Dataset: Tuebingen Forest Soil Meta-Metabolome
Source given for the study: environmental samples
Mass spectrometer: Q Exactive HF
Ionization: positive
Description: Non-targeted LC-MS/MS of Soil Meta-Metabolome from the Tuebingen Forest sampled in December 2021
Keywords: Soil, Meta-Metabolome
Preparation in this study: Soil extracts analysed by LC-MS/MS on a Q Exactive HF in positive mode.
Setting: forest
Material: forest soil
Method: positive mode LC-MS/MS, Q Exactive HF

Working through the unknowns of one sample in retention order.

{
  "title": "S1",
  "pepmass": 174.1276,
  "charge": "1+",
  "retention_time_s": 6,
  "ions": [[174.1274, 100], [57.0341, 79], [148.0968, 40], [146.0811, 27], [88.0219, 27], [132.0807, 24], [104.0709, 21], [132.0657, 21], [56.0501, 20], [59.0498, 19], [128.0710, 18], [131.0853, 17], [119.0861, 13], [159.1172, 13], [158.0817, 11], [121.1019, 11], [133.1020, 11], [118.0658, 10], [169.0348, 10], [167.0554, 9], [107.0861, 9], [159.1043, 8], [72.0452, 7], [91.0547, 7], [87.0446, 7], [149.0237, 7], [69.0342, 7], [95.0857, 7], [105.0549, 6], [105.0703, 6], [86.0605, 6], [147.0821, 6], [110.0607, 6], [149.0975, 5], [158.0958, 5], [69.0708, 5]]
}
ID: Ion formula probably C12H16N+. Much of the strong signal is not assigned to this ion.

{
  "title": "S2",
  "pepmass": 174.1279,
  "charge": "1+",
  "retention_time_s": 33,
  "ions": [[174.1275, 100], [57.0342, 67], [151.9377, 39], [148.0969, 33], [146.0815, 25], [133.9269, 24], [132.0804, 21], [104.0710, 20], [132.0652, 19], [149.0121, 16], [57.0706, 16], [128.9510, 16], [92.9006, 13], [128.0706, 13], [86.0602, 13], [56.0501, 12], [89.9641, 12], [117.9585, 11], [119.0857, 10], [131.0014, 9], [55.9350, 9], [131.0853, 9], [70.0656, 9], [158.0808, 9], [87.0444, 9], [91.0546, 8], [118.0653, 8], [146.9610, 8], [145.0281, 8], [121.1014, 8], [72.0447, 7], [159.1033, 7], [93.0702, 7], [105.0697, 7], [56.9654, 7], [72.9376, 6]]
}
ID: Ion formula probably C12H16N+. A better scan would help confirm this. Much of the strong signal is not assigned to this ion.

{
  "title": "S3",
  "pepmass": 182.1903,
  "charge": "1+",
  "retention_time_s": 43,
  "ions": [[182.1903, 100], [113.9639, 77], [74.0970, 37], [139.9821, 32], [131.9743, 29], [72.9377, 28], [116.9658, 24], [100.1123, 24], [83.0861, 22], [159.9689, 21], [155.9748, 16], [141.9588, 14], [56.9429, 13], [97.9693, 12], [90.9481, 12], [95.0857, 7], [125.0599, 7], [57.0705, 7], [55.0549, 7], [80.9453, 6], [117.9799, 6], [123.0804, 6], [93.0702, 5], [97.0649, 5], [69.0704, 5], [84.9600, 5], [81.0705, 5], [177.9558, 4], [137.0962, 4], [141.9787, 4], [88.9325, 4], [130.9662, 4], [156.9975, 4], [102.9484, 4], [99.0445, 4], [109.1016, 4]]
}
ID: Ion formula probably C12H24N+. Much of the strong signal is not assigned to this ion.

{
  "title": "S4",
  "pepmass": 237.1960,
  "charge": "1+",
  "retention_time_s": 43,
  "ions": [[237.1958, 100, "C14H25N2O+ (precursor)"], [70.0657, 30, "C4H8N+"], [178.1587, 27, "C12H20N+"], [213.9220, 18], [161.1323, 14, "C12H17+"], [55.9348, 13], [183.9118, 12], [89.0598, 12], [121.1008, 12], [57.0705, 11, "C4H9+"], [119.0855, 11, "C9H11+"], [84.9598, 10], [112.0757, 9, "C6H10NO+"], [97.1014, 8, "C7H13+"], [180.1385, 8, "C11H18NO+"], [81.0702, 7, "C6H9+"], [95.0858, 7, "C7H11+"], [90.9766, 6], [109.1013, 6, "C8H13+"], [83.0859, 6, "C6H11+"], [133.1014, 6], [69.0702, 5, "C5H9+"], [107.0857, 5, "C8H11+"], [135.0802, 5, "C9H11O+"], [109.0651, 5, "C7H9O+"], [98.0965, 5, "C6H12N+"], [59.0500, 5, "C3H7O+"], [164.9054, 5], [93.0703, 5, "C7H9+"], [79.0546, 4, "C6H7+"], [85.0658, 4, "C5H9O+"], [198.0365, 4], [64.8889, 4]]
}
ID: Likely formula C14H24N2O ([M+H]+, ion C14H25N2O+). A better scan would help confirm this.

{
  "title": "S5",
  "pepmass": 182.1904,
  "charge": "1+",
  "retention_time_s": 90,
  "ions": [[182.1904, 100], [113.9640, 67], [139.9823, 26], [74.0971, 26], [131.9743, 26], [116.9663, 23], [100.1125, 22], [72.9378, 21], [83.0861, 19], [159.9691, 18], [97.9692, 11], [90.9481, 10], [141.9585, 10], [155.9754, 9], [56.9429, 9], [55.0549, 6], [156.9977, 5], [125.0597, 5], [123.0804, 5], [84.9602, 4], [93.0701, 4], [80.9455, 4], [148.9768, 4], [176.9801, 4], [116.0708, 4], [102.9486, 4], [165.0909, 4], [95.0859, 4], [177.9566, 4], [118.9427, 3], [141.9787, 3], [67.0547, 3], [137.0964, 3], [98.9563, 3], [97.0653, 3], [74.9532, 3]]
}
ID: Ion formula probably C12H24N+. Much of the strong signal is not assigned to this ion.

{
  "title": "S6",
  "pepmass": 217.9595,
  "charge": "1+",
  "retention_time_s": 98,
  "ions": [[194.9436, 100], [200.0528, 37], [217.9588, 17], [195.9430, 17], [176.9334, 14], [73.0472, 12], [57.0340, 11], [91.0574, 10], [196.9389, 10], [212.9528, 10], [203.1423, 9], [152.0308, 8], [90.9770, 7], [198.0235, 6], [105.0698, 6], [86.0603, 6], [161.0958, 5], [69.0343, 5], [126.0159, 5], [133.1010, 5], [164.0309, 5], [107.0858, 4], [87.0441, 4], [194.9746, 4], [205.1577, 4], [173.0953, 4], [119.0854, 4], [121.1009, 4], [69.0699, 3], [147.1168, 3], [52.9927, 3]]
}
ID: Likely inorganic or metal-containing ion. A better scan would help confirm this.

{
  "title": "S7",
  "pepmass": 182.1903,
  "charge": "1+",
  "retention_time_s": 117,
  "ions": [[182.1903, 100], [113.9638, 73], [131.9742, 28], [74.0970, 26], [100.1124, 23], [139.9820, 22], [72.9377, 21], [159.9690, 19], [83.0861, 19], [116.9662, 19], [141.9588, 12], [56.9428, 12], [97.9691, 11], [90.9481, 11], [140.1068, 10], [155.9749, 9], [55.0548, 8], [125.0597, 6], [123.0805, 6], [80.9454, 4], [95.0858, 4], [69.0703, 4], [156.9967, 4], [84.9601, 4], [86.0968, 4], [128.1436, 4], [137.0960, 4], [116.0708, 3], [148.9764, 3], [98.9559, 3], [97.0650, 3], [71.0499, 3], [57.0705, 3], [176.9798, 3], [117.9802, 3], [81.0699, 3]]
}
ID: Ion formula probably C12H24N+. Much of the strong signal is not assigned to this ion.

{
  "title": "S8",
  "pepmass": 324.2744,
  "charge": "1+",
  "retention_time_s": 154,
  "ions": [[74.0970, 100], [59.0498, 26, "C3H7O+"], [57.0705, 12, "C4H9+"], [117.0915, 6, "C6H13O2+"], [184.9055, 5], [241.1310, 5]]
}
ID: Ion formula probably C16H38NO5+.
